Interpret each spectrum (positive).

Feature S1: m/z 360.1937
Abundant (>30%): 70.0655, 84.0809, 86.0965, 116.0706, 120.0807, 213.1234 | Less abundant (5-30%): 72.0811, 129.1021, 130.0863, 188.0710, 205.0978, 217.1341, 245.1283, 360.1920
Tentatively Phe-Pro-Pro, NC(Cc1ccccc1)C(=O)N1CCCC1C(=O)N1CCCC1C(=O)O or a related isomer (C19H25N3O4, [M+H]+). Likely class: Polypeptides. RT = 2.2 min.
Possible structures for C19H25N3O4 [M+H]+ (probability): Phe-Pro-Pro, NC(Cc1ccccc1)C(=O)N1CCCC1C(=O)N1CCCC1C(=O)O, p=67%; none of these, p=33%
Peak formulas, by exact mass: m/z 70.0655 C4H8N+; m/z 72.0811 C4H10N+; m/z 84.0809 C5H10N+; m/z 86.0965 C5H12N+; m/z 116.0706 C5H10NO2+; m/z 120.0807 C8H10N+; m/z 129.1021 C6H13N2O+; m/z 130.0863 C6H12NO2+; m/z 188.0710 C11H10NO2+ (loss of C8H16N2O2); m/z 205.0978 C11H13N2O2+ (loss of C8H13NO2); m/z 213.1234 C10H17N2O3+ (loss of C9H9NO); m/z 217.1341 C13H17N2O+ (loss of C6H9NO3); m/z 245.1283 C14H17N2O2+ (loss of C5H9NO2); m/z 360.1920 C19H26N3O4+ (precursor)

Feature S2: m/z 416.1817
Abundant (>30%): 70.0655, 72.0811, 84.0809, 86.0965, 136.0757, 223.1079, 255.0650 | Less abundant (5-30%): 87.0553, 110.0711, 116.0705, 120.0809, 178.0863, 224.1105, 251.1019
Tentatively Ser-Tyr-Phe, NC(CO)C(=O)NC(Cc1ccc(O)cc1)C(=O)NC(Cc1ccccc1)C(=O)O or a related isomer (C21H25N3O6, [M+H]+). RT = 2.2 min.
Possible structures for C21H25N3O6 [M+H]+ (probability): Ser-Tyr-Phe, NC(CO)C(=O)NC(Cc1ccc(O)cc1)C(=O)NC(Cc1ccccc1)C(=O)O, p=67%; none of these, p=33%
Peak formulas, by exact mass: m/z 70.0655 C4H8N+; m/z 72.0811 C4H10N+; m/z 84.0809 C5H10N+; m/z 86.0965 C5H12N+; m/z 87.0553 C3H7N2O+; m/z 110.0711 C5H8N3+; m/z 116.0705 C5H10NO2+; m/z 120.0809 C8H10N+; m/z 136.0757 C8H10NO+; m/z 178.0863 C10H12NO2+; m/z 223.1079 C11H15N2O3+ (loss of C10H11NO3); m/z 251.1019 C12H15N2O4+ (loss of C9H11NO2); m/z 255.0650 C15H11O4+ (loss of C6H15N3O2)

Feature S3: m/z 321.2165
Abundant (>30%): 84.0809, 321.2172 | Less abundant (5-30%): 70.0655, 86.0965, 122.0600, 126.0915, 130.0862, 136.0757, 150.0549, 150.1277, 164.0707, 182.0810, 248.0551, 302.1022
Ion C18H29N2O3+, likely [M+H]+ of C18H28N2O3; structure open. RT = 2.2 min.
Peak formulas, by exact mass: m/z 70.0655 C4H8N+; m/z 84.0809 C5H10N+; m/z 86.0965 C5H12N+; m/z 122.0600 C7H8NO+ (loss of C11H21NO2); m/z 126.0915 C7H12NO+ (loss of C11H17NO2); m/z 130.0862 C6H12NO2+ (loss of C12H17NO); m/z 136.0757 C8H10NO+ (loss of C10H19NO2); m/z 150.0549 C8H8NO2+ (loss of C10H21NO); m/z 150.1277 C10H16N+ (loss of C8H13NO3); m/z 164.0707 C9H10NO2+ (loss of C9H19NO); m/z 182.0810 C9H12NO3+ (loss of C9H17N); m/z 321.2172 C18H29N2O3+ (precursor)

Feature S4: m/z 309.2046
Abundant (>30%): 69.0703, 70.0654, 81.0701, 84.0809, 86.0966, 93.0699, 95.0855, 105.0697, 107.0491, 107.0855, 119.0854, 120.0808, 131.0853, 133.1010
Low-mass fragments fit 131.0853 C10H11+, 120.0808 C8H10N+, 119.0854 C9H11+, 107.0855 C8H11+, 105.0697 C8H9+, 95.0855 C7H11+, 93.0699 C7H9+, 86.0966 C5H12N+, 84.0809 C5H10N+, 81.0701 C6H9+, 70.0654 C4H8N+, 69.0703 C5H9+. RT = 2.2 min

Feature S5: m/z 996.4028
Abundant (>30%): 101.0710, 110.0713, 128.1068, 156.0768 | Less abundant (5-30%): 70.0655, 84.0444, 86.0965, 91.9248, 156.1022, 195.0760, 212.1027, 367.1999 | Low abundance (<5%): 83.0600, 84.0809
Low-mass fragments fit 156.1022 C8H14NO2+, 101.0710 C4H9N2O+, 86.0965 C5H12N+, 84.0444 C4H6NO+, 70.0655 C4H8N+. RT = 2.3 min

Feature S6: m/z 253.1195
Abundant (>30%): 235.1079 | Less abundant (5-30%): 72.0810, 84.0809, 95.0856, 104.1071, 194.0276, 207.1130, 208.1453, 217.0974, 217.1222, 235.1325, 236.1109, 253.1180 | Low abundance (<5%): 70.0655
Best ion formula, uncertain: C12H17N2O4+. This ion alone may not settle the call. RT = 2.3 min.
Peak formulas, by exact mass: m/z 70.0655 C4H8N+ (loss of C8H9NO4); m/z 72.0810 C4H10N+ (loss of C8H7NO4); m/z 84.0809 C5H10N+ (loss of C7H7NO4); m/z 95.0856 C7H11+ (loss of C5H6N2O4); m/z 207.1130 C11H15N2O2+ (loss of CH2O2); m/z 217.0974 C12H13N2O2+ (loss of 2 H2O); m/z 235.1079 C12H15N2O3+ (loss of H2O); m/z 253.1180 C12H17N2O4+ (precursor)

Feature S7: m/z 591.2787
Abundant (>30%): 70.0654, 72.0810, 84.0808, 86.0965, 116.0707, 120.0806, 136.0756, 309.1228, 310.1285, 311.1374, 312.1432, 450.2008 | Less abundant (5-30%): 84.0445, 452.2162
Low-mass fragments fit 120.0806 C8H10N+, 116.0707 C5H10NO2+, 86.0965 C5H12N+, 84.0808 C5H10N+, 84.0445 C4H6NO+, 72.0810 C4H10N+, 70.0654 C4H8N+. RT = 2.3 min

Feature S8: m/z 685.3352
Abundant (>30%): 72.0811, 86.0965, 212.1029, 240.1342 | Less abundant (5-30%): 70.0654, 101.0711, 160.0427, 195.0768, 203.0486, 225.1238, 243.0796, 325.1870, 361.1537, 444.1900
Low-mass fragments fit 101.0711 C4H9N2O+, 86.0965 C5H12N+, 72.0811 C4H10N+, 70.0654 C4H8N+. RT = 2.3 min

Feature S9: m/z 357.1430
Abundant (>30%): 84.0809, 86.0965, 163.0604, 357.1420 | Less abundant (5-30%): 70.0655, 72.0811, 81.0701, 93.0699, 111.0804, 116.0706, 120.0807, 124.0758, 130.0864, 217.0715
Best ion formula, uncertain: C17H22N2NaO5+. This ion alone may not settle the call. RT = 2.4 min.
Peak formulas, by exact mass: m/z 70.0655 C4H8N+; m/z 72.0811 C4H10N+; m/z 81.0701 C6H9+; m/z 84.0809 C5H10N+; m/z 86.0965 C5H12N+; m/z 93.0699 C7H9+; m/z 111.0804 C7H11O+; m/z 116.0706 C5H10NO2+; m/z 120.0807 C8H10N+; m/z 124.0758 C7H10NO+; m/z 130.0864 C6H12NO2+; m/z 163.0604 C6H11O5+ (loss of C11H11N2Na); m/z 217.0715 C10H12NNaO3+•; m/z 357.1420 C17H22N2NaO5+ (precursor)

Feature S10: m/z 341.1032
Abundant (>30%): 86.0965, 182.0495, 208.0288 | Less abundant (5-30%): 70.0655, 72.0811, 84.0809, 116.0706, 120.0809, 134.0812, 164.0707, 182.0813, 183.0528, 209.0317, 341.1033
Low-mass fragments fit 134.0812 C5H12NO3+, 120.0809 C8H10N+, 116.0706 C5H10NO2+, 86.0965 C5H12N+, 84.0809 C5H10N+, 72.0811 C4H10N+, 70.0655 C4H8N+. RT = 2.4 min

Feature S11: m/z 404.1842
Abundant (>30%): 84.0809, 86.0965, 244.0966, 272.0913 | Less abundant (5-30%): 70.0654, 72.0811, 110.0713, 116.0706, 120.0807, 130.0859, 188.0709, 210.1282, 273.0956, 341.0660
Low-mass fragments fit 120.0807 C8H10N+, 116.0706 C5H10NO2+, 86.0965 C5H12N+, 84.0809 C5H10N+, 72.0811 C4H10N+, 70.0654 C4H8N+. RT = 2.4 min

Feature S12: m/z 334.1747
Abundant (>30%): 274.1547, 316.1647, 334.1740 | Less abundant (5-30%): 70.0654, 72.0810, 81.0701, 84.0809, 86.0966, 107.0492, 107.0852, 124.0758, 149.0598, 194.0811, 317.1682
Ion C17H24N3O4+, likely [M+H]+ of C17H23N3O4; structure open. This scan alone may not settle the call. RT = 2.5 min.
Peak formulas, by exact mass: m/z 70.0654 C4H8N+; m/z 72.0810 C4H10N+; m/z 81.0701 C6H9+; m/z 84.0809 C5H10N+; m/z 86.0966 C5H12N+; m/z 107.0492 C7H7O+; m/z 107.0852 C8H11+; m/z 124.0758 C7H10NO+; m/z 149.0598 C9H9O2+ (loss of C8H15N3O2); m/z 194.0811 C10H12NO3+ (loss of C7H12N2O); m/z 274.1547 C15H20N3O2+ (loss of C2H4O2); m/z 316.1647 C17H22N3O3+ (loss of H2O); m/z 334.1740 C17H24N3O4+ (precursor)

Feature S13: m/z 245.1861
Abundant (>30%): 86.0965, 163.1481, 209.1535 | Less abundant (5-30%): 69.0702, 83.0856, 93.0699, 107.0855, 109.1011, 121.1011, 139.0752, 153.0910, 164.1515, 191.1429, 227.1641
Tentatively Leucylleucine, CC(C)CC(N)C(=O)NC(CC(C)C)C(=O)O or a related isomer (C12H24N2O3, [M+H]+). Likely class: Carboxylic acids and derivatives. RT = 2.5 min.
Possible structures for C12H24N2O3 [M+H]+ (probability): Leucylleucine, CC(C)CC(N)C(=O)NC(CC(C)C)C(=O)O, p=7%; H-Leu-Ile-OH, CCC(C)C(NC(=O)C(N)CC(C)C)C(=O)O, p=5%; Isoleucylisoleucine, CCC(C)C(N)C(=O)NC(C(=O)O)C(C)CC, p=4%; none of these, p=84%
Peak formulas, by exact mass: m/z 69.0702 C5H9+ (loss of C7H16N2O3); m/z 83.0856 C6H11+ (loss of C6H14N2O3); m/z 86.0965 C5H12N+ (loss of C7H13NO3); m/z 93.0699 C7H9+ (loss of C5H16N2O3); m/z 107.0855 C8H11+ (loss of C4H14N2O3); m/z 109.1011 C8H13+ (loss of C4H12N2O3); m/z 153.0910 C9H13O2+ (loss of C3H12N2O)

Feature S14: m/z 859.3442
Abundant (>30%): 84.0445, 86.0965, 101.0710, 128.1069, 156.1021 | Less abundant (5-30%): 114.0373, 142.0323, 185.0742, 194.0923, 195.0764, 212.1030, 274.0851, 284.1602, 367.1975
Low-mass fragments fit 101.0710 C4H9N2O+, 86.0965 C5H12N+, 84.0445 C4H6NO+. RT = 2.6 min

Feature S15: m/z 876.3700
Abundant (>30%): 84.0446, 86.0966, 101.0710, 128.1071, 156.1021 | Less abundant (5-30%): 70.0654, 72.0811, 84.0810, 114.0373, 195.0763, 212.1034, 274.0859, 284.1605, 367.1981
Low-mass fragments fit 101.0710 C4H9N2O+, 86.0966 C5H12N+, 84.0810 C5H10N+, 84.0446 C4H6NO+, 72.0811 C4H10N+, 70.0654 C4H8N+. RT = 2.6 min

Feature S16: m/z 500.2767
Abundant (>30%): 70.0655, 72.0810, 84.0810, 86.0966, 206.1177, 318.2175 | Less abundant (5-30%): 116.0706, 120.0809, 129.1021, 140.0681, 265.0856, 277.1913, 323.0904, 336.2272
Best ion formula, uncertain: C27H38N3O6+. RT = 2.6 min.
Possible structures for C27H37N3O6 [M+H]+ (probability): CC(=O)NCCCCN(CCCNC(=O)CCc1ccc(O)cc1)C(=O)CCc1ccc(O)c(O)c1 (in silico), p=12%; none of these, p=88%
Peak formulas, by exact mass: m/z 70.0655 C4H8N+; m/z 72.0810 C4H10N+; m/z 84.0810 C5H10N+; m/z 86.0966 C5H12N+; m/z 116.0706 C5H10NO2+; m/z 120.0809 C8H10N+; m/z 129.1021 C6H13N2O+; m/z 206.1177 C12H16NO2+; m/z 265.0856 C17H13O3+; m/z 277.1913 C16H25N2O2+; m/z 318.2175 C18H28N3O2+ (loss of C9H10O4); m/z 336.2272 C18H30N3O3+ (loss of C9H8O3)

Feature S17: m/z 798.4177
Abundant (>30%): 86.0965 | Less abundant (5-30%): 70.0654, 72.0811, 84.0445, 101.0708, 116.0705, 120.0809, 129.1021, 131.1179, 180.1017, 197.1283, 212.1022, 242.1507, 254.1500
Low-mass fragments fit 120.0809 C8H10N+, 116.0705 C5H10NO2+, 101.0708 C4H9N2O+, 86.0965 C5H12N+, 84.0445 C4H6NO+, 72.0811 C4H10N+, 70.0654 C4H8N+. RT = 2.6 min

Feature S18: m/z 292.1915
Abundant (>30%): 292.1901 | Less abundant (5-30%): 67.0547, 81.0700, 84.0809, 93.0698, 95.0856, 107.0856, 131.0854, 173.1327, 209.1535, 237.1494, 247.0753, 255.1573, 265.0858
Best ion formula, uncertain: C17H26NO3+. RT = 2.7 min.
Peak formulas, by exact mass: m/z 67.0547 C5H7+; m/z 81.0700 C6H9+; m/z 84.0809 C5H10N+; m/z 93.0698 C7H9+ (loss of C10H17NO3); m/z 95.0856 C7H11+ (loss of C10H15NO3); m/z 107.0856 C8H11+ (loss of C9H15NO3); m/z 131.0854 C10H11+ (loss of C7H15NO3); m/z 173.1327 C13H17+ (loss of C4H9NO3); m/z 209.1535 C13H21O2+ (loss of C4H5NO); m/z 237.1494 C14H21O3+ (loss of C3H5N); m/z 292.1901 C17H26NO3+ (precursor)

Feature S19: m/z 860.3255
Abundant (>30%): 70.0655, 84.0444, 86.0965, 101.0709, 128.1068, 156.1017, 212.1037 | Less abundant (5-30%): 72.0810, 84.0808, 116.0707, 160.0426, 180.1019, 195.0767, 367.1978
Low-mass fragments fit 116.0707 C5H10NO2+, 101.0709 C4H9N2O+, 86.0965 C5H12N+, 84.0808 C5H10N+, 84.0444 C4H6NO+, 72.0810 C4H10N+, 70.0655 C4H8N+. RT = 2.7 min

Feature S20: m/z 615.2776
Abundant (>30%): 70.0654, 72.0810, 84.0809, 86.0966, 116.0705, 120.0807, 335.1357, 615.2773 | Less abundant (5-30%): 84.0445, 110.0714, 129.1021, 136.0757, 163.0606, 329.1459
Low-mass fragments fit 120.0807 C8H10N+, 116.0705 C5H10NO2+, 86.0966 C5H12N+, 84.0809 C5H10N+, 84.0445 C4H6NO+, 72.0810 C4H10N+, 70.0654 C4H8N+. RT = 2.7 min

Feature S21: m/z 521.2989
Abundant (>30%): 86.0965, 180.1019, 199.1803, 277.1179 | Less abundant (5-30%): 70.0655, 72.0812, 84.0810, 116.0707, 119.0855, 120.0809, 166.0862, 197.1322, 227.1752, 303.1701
Ion C26H41N4O7+, likely [M+H]+ of C26H40N4O7; structure open. This scan alone may not settle the call. RT = 2.8 min.
Possible structures for C26H40N4O7 [M+H]+ (probability): CCC(C)C(N)C(=O)NC(C(=O)NC(CCC(=O)O)C(=O)NC(Cc1ccccc1)C(=O)O)C(C)CC (in silico), p=9%; CCC(C)C(N)C(=O)NC(CC(C)C)C(=O)NC(CCC(=O)O)C(=O)NC(Cc1ccccc1)C(=O)O (in silico), p=3%; CCC(C)C(NC(=O)C(N)CC(C)C)C(=O)NC(CCC(=O)O)C(=O)NC(Cc1ccccc1)C(=O)O (in silico), p=3%; none of these, p=85%
Peak formulas, by exact mass: m/z 70.0655 C4H8N+; m/z 72.0812 C4H10N+; m/z 84.0810 C5H10N+; m/z 86.0965 C5H12N+; m/z 116.0707 C5H10NO2+; m/z 119.0855 C9H11+; m/z 120.0809 C8H10N+; m/z 166.0862 C9H12NO2+; m/z 180.1019 C10H14NO2+; m/z 197.1322 C15H17+; m/z 199.1803 C11H23N2O+; m/z 227.1752 C12H23N2O2+; m/z 277.1179 C14H17N2O4+; m/z 303.1701 C17H23N2O3+

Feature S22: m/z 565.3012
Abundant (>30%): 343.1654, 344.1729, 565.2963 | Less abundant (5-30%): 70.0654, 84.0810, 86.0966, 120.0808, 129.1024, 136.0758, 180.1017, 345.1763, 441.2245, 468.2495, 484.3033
Low-mass fragments fit 120.0808 C8H10N+, 86.0966 C5H12N+, 84.0810 C5H10N+, 70.0654 C4H8N+. RT = 2.9 min

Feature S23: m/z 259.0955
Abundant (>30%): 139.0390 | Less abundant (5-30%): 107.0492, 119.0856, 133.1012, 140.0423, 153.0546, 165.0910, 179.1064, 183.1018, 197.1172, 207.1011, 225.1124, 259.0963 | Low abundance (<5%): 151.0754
Best ion formula, uncertain: C15H15O4+. This scan alone may not settle the call. RT = 3.0 min.
Peak formulas, by exact mass: m/z 107.0492 C7H7O+ (loss of C8H8O3); m/z 119.0856 C9H11+ (loss of C6H4O4); m/z 139.0390 C7H7O3+ (loss of C8H8O); m/z 151.0754 C9H11O2+ (loss of C6H4O2); m/z 153.0546 C8H9O3+ (loss of C7H6O); m/z 259.0963 C15H15O4+ (precursor)

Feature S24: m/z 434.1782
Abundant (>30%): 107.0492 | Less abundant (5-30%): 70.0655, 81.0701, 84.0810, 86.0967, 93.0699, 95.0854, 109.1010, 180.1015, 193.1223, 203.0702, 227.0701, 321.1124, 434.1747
Best ion formula, uncertain: C22H28NO8+. This scan alone may not settle the call. RT = 3.0 min.
Peak formulas, by exact mass: m/z 81.0701 C6H9+; m/z 93.0699 C7H9+; m/z 95.0854 C7H11+; m/z 107.0492 C7H7O+; m/z 109.1010 C8H13+; m/z 180.1015 C10H14NO2+; m/z 193.1223 C12H17O2+; m/z 203.0702 C12H11O3+; m/z 227.0701 C14H11O3+; m/z 321.1124 C20H17O4+ (loss of C2H11NO4)

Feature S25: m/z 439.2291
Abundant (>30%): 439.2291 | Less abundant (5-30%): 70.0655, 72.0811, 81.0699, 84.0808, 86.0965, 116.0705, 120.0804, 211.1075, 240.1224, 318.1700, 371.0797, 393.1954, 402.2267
Low-mass fragments fit 120.0804 C8H10N+, 116.0705 C5H10NO2+, 86.0965 C5H12N+, 84.0808 C5H10N+, 81.0699 C6H9+, 72.0811 C4H10N+, 70.0655 C4H8N+. RT = 3.0 min

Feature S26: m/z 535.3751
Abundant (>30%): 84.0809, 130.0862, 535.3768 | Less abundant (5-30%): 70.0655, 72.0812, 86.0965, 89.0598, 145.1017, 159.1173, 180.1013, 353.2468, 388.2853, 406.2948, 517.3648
Neutral losses: H2O to 517.3648. Tentative formulas, best first: C30H51N2O6+ 0.71. The first would be C30H50N2O6 as [M+H]+. Under C30H51N2O6+: peaks explained: 517.3648 C30H49N2O5+, 406.2948 C24H40NO4+, 388.2853 C24H38NO3+, 180.1013 C10H14NO2+, 159.1173 C12H15+, 145.1017 C11H13+, 130.0862 C6H12NO2+, 86.0965 C5H12N+, 84.0809 C5H10N+, 72.0812 C4H10N+, 70.0655 C4H8N+. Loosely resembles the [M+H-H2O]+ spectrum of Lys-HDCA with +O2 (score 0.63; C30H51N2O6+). RT = 3.0 min

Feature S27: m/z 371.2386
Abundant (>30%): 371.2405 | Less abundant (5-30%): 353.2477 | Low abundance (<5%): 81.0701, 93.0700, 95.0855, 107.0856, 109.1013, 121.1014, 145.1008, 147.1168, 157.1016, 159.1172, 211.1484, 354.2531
Low-mass fragments fit 159.1172 C12H15+, 157.1016 C12H13+, 147.1168 C11H15+, 145.1008 C11H13+, 109.1013 C8H13+, 107.0856 C8H11+, 95.0855 C7H11+, 93.0700 C7H9+, 81.0701 C6H9+. RT = 3.1 min

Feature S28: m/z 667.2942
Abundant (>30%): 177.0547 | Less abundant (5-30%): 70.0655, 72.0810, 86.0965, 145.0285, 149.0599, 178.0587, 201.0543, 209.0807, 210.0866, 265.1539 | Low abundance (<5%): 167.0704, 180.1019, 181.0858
Low-mass fragments fit 86.0965 C5H12N+, 72.0810 C4H10N+, 70.0655 C4H8N+. RT = 3.1 min

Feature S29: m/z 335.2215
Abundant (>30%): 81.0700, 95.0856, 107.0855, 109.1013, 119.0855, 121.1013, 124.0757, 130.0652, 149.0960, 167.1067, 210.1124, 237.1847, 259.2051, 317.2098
Composition C20H31O4+; not identified further. RT = 3.2 min.
Peak formulas, by exact mass: m/z 81.0700 C6H9+; m/z 95.0856 C7H11+; m/z 107.0855 C8H11+; m/z 109.1013 C8H13+; m/z 119.0855 C9H11+; m/z 149.0960 C10H13O+ (loss of C10H18O3); m/z 167.1067 C10H15O2+ (loss of C10H16O2); m/z 237.1847 C15H25O2+ (loss of C5H6O2); m/z 259.2051 C18H27O+ (loss of C2H4O3); m/z 317.2098 C20H29O3+ (loss of H2O)

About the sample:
Organism or sample type: Mus musculus
Instrument: Q Exactive
Study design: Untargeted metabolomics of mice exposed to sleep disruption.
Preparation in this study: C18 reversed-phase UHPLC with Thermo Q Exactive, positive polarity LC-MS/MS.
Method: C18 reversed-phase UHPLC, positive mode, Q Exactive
Strain: C57BL/6N
Treatment: sleep disruption (group not specified)
Project: ONR MouseStudy
